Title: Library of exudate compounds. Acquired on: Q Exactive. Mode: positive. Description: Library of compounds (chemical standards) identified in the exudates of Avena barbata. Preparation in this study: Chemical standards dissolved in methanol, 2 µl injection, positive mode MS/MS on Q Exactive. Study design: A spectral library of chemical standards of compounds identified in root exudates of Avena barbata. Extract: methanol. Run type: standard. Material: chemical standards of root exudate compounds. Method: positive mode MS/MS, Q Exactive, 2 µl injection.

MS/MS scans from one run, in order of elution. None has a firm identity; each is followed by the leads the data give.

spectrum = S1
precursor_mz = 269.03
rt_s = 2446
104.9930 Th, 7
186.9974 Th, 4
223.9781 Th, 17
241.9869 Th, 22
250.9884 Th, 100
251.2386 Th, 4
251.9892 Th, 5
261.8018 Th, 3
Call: Reads as inorganic or metal-containing ion. (p = 0.80)

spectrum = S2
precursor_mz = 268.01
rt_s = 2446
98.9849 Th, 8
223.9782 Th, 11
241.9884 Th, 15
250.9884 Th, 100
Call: Reads as inorganic or metal-containing ion. (p = 0.80)

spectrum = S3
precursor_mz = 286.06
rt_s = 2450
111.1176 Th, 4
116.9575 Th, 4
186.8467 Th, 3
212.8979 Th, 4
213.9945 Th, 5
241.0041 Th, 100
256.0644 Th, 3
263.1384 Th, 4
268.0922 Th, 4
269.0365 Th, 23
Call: No formula scored well. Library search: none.

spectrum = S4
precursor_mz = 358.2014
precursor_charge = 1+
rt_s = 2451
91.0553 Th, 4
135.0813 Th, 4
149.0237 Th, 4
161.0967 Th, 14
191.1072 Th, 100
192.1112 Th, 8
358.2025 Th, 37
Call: No formula scored well. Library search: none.

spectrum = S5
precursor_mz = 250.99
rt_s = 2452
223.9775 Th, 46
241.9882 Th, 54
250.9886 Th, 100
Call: Reads as inorganic or metal-containing ion. (p = 0.80)

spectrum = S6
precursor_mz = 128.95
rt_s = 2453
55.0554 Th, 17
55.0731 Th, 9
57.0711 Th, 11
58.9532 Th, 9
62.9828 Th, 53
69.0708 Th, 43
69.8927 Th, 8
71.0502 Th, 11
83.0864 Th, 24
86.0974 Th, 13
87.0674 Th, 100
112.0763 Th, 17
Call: No formula scored well. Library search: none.

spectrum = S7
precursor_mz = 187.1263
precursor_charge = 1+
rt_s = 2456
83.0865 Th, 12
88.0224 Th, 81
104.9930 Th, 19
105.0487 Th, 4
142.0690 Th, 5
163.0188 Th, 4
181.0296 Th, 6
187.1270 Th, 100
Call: No formula scored well. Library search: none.

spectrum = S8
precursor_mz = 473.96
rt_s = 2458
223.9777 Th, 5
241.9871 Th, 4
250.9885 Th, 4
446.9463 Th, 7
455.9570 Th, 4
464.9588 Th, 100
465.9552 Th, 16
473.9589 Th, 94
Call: Reads as inorganic or metal-containing ion. (p = 0.80)
